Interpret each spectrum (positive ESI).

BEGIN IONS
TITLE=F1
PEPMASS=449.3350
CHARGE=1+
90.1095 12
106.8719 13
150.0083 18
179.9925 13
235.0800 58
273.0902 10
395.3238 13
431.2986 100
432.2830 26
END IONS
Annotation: Best ion formula, uncertain: C26H45N2O4+. A better scan would help confirm this. RT = 1934 s

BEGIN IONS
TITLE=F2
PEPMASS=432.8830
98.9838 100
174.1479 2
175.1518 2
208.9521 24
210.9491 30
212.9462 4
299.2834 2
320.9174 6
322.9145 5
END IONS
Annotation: Likely inorganic or metal-containing ion. RT = 1941 s

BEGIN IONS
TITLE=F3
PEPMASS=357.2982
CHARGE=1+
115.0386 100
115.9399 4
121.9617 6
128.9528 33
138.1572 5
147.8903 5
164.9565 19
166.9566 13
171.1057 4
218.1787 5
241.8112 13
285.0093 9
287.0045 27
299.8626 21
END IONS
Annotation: Likely formula C21H40O4 ([M+H]+, ion C21H41O4+). RT = 1946 s

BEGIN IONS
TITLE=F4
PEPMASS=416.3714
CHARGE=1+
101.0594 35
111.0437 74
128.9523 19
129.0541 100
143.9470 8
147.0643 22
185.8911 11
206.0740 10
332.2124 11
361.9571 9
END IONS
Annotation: Likely formula C24H46O4 ([M+NH4]+, ion C24H50NO4+). Likely class: Fatty Acyls. RT = 1953 s.
Peak assignments: 147.0643: C6H11O4+; 129.0541: C6H9O3+; 111.0437: C6H7O2+; 101.0594: C5H9O2+
Possible structures for C24H46O4 [M+NH4]+ (probability): 6-octadecoxy-6-oxohexanoic acid, CCCCCCCCCCCCCCCCCCOC(=O)CCCCC(=O)O: 8%; 6-(16-methylheptadecoxy)-6-oxohexanoic acid, CC(C)CCCCCCCCCCCCCCCOC(=O)CCCCC(=O)O: 7%; bis(7-methyloctyl) hexanedioate, CC(C)CCCCCCOC(=O)CCCCC(=O)OCCCCCCC(C)C: 6%; other: 79%

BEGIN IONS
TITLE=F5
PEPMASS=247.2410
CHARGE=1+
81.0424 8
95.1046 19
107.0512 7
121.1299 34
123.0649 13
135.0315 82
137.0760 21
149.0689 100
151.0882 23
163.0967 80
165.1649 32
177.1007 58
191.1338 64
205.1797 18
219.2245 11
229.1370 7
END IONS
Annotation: Ion formula C18H31+; adduct and structure open. A better scan would help confirm this. Some main peaks are unassigned, so the spectrum may be mixed. RT = 1955 s

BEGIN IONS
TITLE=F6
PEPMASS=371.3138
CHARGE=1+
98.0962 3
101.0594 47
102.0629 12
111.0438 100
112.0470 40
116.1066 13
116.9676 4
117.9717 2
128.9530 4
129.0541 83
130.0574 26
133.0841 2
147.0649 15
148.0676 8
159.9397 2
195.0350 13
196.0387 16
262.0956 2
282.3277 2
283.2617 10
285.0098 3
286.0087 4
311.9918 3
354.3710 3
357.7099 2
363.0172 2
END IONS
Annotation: [M+H]+ of C22H42O4; best candidate, uncertain: Di(2-ethylhexyl) adipate, CCCCC(CC)COC(=O)CCCCC(=O)OCC(CC)CCCC. Likely class: Fatty Acyls. RT = 1960 s.
Peak assignments: 283.2617: C18H35O2+ (C4H8O2 lost); 147.0649: C6H11O4+; 129.0541: C6H9O3+; 111.0438: C6H7O2+; 101.0594: C5H9O2+
Possible structures for C22H42O4 [M+H]+ (probability): Di(2-ethylhexyl) adipate, CCCCC(CC)COC(=O)CCCCC(=O)OCC(CC)CCCC: 69%; Dioctyl adipate, CCCCCCCCOC(=O)CCCCC(=O)OCCCCCCCC: 8%; other: 23%

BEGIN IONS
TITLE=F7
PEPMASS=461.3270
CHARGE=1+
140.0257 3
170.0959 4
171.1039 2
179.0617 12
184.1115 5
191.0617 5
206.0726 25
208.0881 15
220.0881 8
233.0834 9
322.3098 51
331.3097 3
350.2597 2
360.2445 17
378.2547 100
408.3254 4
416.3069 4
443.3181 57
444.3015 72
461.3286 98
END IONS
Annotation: Candidate ion formulas, none certain: C28H46ClN2O+ 0.58. If right, neutral C28H45ClN2O, [M+H]+. If C28H46ClN2O+: fragments: 444.3015 C28H43ClNO+, 443.3181 C28H44ClN2+, 378.2547 C23H37ClNO+, 360.2445 C23H35ClN+, 322.3098 C21H40NO+, 233.0834 C13H14ClN2+, 220.0881 C13H15ClN+, 208.0881 C12H15ClN+, 206.0726 C12H13ClN+, 191.0617 C12H12Cl+, 184.1115 C13H14N+, 179.0617 C11H12Cl+, 170.0959 C12H12N+. Neutral losses: NH3 to 444.3015, H2O to 443.3181. RT = 1961 s

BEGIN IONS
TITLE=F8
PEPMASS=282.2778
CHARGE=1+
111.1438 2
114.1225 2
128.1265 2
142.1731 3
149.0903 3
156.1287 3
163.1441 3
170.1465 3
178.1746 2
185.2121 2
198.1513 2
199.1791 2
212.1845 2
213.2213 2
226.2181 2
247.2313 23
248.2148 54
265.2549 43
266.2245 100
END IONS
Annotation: Best ion formula, uncertain: C18H36NO+. Some main peaks are unassigned, so the spectrum may be mixed. RT = 1966 s

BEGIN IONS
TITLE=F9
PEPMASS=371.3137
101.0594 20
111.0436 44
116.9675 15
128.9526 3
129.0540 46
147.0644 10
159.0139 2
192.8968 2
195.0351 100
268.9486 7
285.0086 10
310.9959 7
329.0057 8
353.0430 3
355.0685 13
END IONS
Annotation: Ion formula C22H43O4+; adduct and structure open. Some main peaks are unassigned, so the spectrum may be mixed. RT = 1981 s

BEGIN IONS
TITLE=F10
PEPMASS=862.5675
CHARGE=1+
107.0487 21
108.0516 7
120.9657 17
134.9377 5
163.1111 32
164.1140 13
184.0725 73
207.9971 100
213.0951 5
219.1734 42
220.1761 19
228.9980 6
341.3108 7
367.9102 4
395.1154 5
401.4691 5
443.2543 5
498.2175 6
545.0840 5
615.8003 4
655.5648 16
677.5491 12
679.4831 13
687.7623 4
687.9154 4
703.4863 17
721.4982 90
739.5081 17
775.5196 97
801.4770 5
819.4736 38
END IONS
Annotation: Small ions: 163.1111 C11H15O+, 107.0487 C7H7O+. RT = 1984 s

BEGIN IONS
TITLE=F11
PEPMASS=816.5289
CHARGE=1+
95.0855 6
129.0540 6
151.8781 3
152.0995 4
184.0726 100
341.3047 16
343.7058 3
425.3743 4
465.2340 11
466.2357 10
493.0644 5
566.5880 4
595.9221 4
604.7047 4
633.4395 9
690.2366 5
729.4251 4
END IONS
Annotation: Small ions: 129.0540 C6H9O3+, 95.0855 C7H11+. RT = 1987 s

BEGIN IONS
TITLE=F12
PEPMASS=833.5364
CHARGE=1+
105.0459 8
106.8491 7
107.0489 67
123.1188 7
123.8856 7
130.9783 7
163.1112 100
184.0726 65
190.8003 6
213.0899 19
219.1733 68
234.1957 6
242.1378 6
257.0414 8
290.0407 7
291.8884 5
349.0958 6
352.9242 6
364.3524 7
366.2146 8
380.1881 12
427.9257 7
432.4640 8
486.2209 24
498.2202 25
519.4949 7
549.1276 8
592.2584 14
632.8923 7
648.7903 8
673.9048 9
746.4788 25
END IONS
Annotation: Small ions: 163.1112 C11H15O+, 107.0489 C7H7O+. RT = 1996 s

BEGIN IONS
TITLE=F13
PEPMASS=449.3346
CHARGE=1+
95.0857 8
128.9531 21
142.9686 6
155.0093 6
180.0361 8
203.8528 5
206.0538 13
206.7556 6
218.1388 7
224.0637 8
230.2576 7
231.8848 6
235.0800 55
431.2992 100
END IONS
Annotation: Best ion formula, uncertain: C26H45N2O4+. A better scan would help confirm this. RT = 1998 s

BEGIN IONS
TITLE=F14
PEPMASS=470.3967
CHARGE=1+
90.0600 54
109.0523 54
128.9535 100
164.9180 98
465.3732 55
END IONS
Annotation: Best ion formula, uncertain: C31H52NO2+. A better scan would help confirm this. RT = 2007 s

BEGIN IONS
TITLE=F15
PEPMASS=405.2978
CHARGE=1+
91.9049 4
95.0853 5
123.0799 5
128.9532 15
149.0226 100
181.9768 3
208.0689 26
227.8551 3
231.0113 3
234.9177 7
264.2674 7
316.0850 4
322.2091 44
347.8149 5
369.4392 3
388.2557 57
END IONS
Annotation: Best ion formula, uncertain: C25H41O4+. RT = 2011 s

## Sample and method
Sample origin: Mus musculus
Acquired on: LTQ Orbitrap Velos
Strain: C57BL/6J
Treatment: West Nile virus E218A mutant
Material: brain cortex
Method: LC-MS/MS lipidomics, positive mode, C18 150 mm
Time: 2 days
Extract: MPLEx chloroform/methanol, lipid phase
Data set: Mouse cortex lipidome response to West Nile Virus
